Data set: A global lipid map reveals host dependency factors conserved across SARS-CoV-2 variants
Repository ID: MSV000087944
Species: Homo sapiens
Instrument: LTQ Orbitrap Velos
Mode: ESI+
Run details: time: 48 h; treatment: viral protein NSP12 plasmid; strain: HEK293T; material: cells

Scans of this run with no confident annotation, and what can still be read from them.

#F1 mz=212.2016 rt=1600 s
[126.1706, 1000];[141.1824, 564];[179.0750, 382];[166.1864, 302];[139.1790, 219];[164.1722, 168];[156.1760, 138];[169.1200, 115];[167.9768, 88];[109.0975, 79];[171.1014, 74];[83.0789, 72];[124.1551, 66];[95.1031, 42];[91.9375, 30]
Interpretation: C13H26NO+; most likely C13H25NO as [M+H]+. No structure assigned. Much of the strong signal is not assigned to this ion.

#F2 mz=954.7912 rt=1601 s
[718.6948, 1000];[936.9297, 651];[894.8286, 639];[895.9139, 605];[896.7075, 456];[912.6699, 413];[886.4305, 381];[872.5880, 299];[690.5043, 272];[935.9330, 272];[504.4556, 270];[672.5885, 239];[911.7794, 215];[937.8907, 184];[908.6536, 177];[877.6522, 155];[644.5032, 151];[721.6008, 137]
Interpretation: Tentative composition C56H109NO8P+. Another ion of the same compound would help confirm this.

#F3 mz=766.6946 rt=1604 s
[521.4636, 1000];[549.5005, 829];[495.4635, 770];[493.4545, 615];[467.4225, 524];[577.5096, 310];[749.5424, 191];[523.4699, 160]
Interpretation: Tentative composition C47H92NO6+.

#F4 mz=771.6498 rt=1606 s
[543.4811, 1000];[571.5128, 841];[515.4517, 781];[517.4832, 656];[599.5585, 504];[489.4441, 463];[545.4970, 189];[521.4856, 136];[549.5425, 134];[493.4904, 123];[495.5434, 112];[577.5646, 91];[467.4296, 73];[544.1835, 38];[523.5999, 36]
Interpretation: Tentative composition C47H88NaO6+. Another ion of the same compound would help confirm this.

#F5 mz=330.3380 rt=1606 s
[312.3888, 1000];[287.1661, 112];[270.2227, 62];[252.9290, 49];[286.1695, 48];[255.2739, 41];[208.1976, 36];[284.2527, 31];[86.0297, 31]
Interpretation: Tentative composition C20H44NO2+. Much of the strong signal is not assigned to this ion.

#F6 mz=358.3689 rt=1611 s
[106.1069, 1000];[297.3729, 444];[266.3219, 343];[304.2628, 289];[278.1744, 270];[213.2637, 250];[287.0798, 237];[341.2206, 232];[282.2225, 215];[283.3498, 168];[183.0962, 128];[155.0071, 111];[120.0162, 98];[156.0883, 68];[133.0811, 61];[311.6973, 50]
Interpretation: Tentative composition C22H48NO2+.

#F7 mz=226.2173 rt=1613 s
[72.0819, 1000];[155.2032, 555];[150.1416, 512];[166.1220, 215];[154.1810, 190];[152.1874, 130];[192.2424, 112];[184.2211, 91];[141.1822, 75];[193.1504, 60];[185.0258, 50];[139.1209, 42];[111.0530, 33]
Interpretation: Tentative composition C14H28NO+.
Peak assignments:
  72.0819: C4H10N+

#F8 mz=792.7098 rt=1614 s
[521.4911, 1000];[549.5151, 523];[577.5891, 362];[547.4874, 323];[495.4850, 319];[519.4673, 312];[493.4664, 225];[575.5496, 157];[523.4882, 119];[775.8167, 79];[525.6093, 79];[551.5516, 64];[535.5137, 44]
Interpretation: Tentative composition C49H94NO6+.

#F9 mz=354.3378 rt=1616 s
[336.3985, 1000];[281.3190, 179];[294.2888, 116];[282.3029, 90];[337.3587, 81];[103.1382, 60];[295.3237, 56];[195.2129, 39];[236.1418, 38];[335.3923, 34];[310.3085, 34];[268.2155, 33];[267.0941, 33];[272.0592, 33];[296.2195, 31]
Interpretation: Tentative composition C22H44NO2+. A better scan would help confirm this. Much of the strong signal is not assigned to this ion.

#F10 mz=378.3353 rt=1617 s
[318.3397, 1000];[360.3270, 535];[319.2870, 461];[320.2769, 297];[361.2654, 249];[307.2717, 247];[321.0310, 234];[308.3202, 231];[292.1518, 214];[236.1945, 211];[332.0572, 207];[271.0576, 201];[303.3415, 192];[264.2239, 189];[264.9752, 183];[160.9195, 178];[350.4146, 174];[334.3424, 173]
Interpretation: Ion formula C22H45NNaO2+; adduct and structure open. Another ion of the same compound would help confirm this.

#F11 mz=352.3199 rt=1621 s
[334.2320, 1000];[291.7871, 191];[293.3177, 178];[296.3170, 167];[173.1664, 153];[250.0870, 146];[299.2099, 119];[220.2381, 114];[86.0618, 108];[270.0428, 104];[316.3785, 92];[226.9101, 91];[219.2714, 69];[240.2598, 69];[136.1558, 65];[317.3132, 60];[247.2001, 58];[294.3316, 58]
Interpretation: Tentative composition C20H43NNaO2+. Another ion of the same compound would help confirm this. Much of the strong signal is not assigned to this ion.

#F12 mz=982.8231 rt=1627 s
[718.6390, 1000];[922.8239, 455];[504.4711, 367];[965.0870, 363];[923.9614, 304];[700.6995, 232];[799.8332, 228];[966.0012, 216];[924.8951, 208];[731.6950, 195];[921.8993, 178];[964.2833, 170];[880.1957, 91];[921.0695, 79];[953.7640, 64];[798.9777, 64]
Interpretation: Tentative composition C58H113NO8P+. Another ion of the same compound would help confirm this.

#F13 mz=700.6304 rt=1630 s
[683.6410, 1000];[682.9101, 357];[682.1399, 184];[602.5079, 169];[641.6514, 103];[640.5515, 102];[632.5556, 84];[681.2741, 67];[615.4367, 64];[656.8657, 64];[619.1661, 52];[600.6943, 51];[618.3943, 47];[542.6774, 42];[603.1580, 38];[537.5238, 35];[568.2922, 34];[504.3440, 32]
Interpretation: Tentative composition C42H86NO4S+. A better scan would help confirm this. Much of the strong signal is not assigned to this ion.

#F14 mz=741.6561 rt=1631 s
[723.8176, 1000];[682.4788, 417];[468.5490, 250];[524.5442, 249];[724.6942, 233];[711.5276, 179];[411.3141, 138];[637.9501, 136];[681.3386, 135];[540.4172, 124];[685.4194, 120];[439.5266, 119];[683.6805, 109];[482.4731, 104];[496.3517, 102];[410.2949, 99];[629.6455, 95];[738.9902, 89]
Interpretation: Tentative composition C44H89N2O4S+. Another ion of the same compound would help confirm this.

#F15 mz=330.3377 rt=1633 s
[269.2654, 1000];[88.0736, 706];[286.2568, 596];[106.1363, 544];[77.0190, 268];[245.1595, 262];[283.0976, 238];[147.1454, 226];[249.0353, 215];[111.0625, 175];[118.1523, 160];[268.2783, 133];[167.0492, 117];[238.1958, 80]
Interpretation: Tentative composition C20H44NO2+. Much of the strong signal is not assigned to this ion.

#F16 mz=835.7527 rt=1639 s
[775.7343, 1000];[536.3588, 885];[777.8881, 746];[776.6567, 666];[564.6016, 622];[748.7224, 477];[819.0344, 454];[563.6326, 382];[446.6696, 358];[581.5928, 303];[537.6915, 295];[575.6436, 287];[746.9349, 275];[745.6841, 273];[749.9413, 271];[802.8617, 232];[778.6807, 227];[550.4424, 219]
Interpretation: Tentative composition C51H99N2O6+. Another ion of the same compound would help confirm this.

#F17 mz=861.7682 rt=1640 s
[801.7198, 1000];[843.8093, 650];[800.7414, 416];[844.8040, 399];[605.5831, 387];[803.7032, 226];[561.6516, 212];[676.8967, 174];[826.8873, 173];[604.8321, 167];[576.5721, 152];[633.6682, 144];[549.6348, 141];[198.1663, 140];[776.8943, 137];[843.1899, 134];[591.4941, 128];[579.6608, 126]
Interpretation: Tentative composition C53H101N2O6+. Another ion of the same compound would help confirm this.

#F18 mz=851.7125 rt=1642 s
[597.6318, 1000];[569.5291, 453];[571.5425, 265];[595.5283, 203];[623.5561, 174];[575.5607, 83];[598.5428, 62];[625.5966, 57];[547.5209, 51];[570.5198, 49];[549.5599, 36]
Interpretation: C53H96NaO6+; most likely C53H96O6 as [M+Na]+. No structure assigned. Likely class: Glycerolipids. A better scan would help confirm this.
Peak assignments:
  569.5291: C37H70NaO2+
  595.5283: C35H72NaO5+

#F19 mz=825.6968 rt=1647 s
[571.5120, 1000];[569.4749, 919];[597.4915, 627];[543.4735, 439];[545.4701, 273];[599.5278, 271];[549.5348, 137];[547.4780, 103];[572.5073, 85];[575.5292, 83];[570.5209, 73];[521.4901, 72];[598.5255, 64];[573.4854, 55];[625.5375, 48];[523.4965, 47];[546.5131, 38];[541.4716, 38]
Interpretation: Ion formula C51H94NaO6+; adduct and structure open. A better scan would help confirm this.

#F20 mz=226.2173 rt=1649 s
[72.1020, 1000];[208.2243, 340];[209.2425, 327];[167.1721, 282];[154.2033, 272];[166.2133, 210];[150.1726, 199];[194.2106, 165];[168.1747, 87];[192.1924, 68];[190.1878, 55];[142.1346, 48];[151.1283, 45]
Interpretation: Tentative composition C14H28NO+. A better scan would help confirm this. Much of the strong signal is not assigned to this ion.

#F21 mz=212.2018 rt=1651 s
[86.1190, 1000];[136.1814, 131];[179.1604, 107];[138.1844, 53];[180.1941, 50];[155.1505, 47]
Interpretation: Tentative composition C13H26NO+. Much of the strong signal is not assigned to this ion.

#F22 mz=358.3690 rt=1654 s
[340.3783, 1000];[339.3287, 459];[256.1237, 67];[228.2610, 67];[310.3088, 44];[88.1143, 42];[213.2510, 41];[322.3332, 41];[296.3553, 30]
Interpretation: Tentative composition C22H48NO2+.

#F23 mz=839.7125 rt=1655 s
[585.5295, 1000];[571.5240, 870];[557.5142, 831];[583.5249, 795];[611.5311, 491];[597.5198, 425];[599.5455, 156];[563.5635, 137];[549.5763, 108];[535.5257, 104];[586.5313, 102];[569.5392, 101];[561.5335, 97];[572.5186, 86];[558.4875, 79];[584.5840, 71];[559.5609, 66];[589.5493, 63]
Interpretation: Tentative composition C52H96NaO6+. Another ion of the same compound would help confirm this.

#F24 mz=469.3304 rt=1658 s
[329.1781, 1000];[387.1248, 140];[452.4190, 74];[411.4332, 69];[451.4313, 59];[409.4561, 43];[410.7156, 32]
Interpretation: Tentative composition C28H46NaO4+. A better scan would help confirm this. Much of the strong signal is not assigned to this ion.

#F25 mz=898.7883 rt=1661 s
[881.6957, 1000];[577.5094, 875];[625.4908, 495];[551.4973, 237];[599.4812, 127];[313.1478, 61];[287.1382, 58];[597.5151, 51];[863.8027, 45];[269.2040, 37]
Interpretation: Ion formula C57H104NO6+; adduct and structure open. A better scan would help confirm this. Much of the strong signal is not assigned to this ion.
